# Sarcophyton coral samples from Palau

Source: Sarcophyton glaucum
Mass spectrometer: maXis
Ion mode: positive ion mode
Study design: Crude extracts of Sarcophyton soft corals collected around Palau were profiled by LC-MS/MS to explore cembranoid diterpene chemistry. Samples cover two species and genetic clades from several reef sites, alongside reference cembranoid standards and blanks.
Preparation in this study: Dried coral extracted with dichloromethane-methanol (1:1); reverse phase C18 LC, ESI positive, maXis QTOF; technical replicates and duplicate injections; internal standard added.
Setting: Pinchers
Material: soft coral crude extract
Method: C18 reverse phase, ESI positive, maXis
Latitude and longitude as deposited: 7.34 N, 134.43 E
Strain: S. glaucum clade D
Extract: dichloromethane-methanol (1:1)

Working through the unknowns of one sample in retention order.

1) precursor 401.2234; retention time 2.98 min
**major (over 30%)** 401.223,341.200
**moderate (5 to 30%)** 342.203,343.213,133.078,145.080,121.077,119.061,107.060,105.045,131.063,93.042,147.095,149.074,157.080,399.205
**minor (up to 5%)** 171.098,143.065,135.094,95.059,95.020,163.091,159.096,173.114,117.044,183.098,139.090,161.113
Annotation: Small ions: 119.061 C7H7N2+, 105.045 C6H5N2+. Formula: undetermined. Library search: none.

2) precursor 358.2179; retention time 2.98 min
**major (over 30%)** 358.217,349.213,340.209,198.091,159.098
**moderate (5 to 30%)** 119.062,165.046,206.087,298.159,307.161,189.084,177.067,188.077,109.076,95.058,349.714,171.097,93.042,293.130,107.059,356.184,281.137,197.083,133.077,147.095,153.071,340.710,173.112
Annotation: Small ions: 109.076 C6H9N2+. Formula: undetermined. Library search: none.

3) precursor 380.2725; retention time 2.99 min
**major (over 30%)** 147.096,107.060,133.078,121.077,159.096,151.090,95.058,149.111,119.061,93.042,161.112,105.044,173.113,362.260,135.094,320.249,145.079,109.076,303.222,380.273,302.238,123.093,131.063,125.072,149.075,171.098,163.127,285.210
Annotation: Mass differences fit H2O to 362.260. Small ions: 119.061 C7H7N2+, 107.060 C6H7N2+, 105.044 C6H5N2+. Formula: undetermined. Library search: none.

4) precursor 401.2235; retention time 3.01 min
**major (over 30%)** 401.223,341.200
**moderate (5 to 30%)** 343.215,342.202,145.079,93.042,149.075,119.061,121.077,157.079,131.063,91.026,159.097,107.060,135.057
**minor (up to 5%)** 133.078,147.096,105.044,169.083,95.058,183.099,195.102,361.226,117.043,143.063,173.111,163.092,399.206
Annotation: Small ions: 119.061 C7H7N2+, 107.060 C6H7N2+. Formula: undetermined. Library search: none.

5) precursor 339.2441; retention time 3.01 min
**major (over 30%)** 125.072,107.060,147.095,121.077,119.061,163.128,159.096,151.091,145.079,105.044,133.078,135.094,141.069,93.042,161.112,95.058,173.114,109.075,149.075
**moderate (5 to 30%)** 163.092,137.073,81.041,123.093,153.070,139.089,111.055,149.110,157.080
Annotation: Small ions: 153.070 C12H9+, 111.055 C5H7N2O+, 107.060 C6H7N2+. Formula: undetermined. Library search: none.

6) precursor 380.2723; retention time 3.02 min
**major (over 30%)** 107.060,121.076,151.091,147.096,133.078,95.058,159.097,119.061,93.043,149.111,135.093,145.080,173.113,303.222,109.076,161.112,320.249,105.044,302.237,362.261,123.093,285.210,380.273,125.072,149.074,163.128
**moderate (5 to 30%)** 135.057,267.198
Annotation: Mass differences fit H2O to 362.261. Small ions: 119.061 C7H7N2+, 109.076 C6H9N2+, 107.060 C6H7N2+. Formula: undetermined. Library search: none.

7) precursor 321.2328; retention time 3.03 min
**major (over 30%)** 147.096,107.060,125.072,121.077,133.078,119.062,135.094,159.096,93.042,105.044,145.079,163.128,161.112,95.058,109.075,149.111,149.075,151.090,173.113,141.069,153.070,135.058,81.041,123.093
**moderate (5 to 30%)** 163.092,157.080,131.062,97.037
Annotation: Small ions: 107.060 C6H7N2+. Formula: undetermined. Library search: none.

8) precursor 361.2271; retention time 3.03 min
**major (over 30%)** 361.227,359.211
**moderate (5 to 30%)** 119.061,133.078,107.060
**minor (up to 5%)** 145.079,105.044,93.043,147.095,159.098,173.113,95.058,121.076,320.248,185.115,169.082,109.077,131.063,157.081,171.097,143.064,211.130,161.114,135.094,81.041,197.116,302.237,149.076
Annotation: Small ions: 119.061 C7H7N2+, 107.060 C6H7N2+. Formula: undetermined. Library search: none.

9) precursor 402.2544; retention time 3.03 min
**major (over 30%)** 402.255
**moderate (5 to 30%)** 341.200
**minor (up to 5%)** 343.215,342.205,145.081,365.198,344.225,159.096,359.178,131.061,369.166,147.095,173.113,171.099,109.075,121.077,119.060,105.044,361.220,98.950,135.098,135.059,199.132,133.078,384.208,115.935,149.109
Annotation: Small ions: 119.060 C7H7N2+, 105.044 C6H5N2+. Formula: undetermined. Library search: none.

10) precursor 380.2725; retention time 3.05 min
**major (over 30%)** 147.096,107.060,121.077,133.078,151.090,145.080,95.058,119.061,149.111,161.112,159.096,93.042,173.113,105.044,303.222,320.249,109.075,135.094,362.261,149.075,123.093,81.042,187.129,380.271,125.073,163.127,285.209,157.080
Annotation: Mass differences fit H2O to 362.261. Small ions: 119.061 C7H7N2+, 109.075 C6H9N2+, 107.060 C6H7N2+. Formula: undetermined. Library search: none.

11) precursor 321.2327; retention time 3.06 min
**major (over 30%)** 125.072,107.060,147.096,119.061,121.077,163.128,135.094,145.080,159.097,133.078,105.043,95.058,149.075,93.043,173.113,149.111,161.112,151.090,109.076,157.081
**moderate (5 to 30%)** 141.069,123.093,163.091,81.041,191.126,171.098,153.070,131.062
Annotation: Small ions: 119.061 C7H7N2+, 109.076 C6H9N2+, 107.060 C6H7N2+. Formula: undetermined. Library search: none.

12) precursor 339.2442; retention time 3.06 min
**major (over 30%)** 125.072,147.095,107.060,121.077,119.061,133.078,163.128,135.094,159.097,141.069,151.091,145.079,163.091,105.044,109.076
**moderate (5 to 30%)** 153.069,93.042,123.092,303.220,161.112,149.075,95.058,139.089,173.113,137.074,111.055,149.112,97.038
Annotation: Small ions: 111.055 C5H7N2O+, 109.076 C6H9N2+. Formula: undetermined. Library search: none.

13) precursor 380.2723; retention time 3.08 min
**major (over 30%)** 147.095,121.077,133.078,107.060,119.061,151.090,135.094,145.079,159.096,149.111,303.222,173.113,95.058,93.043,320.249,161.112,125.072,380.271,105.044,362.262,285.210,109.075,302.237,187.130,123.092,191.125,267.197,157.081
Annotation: Mass differences fit H2O to 362.262. Formula: undetermined. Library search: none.

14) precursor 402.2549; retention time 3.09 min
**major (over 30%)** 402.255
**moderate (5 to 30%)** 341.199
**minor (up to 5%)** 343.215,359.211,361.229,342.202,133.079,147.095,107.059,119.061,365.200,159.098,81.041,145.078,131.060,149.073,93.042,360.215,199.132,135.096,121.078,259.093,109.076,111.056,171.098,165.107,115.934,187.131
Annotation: Small ions: 119.061 C7H7N2+, 109.076 C6H9N2+. Formula: undetermined. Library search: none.

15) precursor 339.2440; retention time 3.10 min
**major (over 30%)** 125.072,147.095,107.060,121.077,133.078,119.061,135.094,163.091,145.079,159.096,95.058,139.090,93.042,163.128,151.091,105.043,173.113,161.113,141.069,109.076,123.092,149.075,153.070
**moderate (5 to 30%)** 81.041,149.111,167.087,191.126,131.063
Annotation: Small ions: 141.069 C11H9+, 119.061 C7H7N2+, 109.076 C6H9N2+. Formula: undetermined. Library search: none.

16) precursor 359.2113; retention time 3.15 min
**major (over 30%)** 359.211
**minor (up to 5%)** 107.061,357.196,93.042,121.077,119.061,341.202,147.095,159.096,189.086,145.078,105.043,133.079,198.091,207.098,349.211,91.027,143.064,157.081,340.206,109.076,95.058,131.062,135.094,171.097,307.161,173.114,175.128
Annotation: Small ions: 119.061 C7H7N2+, 109.076 C6H9N2+, 107.061 C6H7N2+. Formula: undetermined. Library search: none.

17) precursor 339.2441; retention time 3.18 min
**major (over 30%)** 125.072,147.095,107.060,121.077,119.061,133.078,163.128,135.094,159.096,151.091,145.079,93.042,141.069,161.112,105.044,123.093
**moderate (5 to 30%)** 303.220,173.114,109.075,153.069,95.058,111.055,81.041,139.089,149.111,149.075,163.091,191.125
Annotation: Small ions: 119.061 C7H7N2+, 111.055 C5H7N2O+. Formula: undetermined. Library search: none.

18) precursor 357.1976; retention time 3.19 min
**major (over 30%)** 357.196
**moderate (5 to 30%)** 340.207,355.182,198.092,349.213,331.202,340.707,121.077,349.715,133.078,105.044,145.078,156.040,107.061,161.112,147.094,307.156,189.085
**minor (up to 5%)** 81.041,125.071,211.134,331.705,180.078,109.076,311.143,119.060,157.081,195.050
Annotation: Small ions: 125.071 C6H9N2O+, 109.076 C6H9N2+, 107.061 C6H7N2+. Formula: undetermined. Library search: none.

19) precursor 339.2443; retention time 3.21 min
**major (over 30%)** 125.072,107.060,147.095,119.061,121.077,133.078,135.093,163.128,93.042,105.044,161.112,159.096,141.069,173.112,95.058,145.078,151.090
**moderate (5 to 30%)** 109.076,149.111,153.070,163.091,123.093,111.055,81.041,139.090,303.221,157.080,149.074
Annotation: Small ions: 153.070 C12H9+, 111.055 C5H7N2O+, 109.076 C6H9N2+. Formula: undetermined. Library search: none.
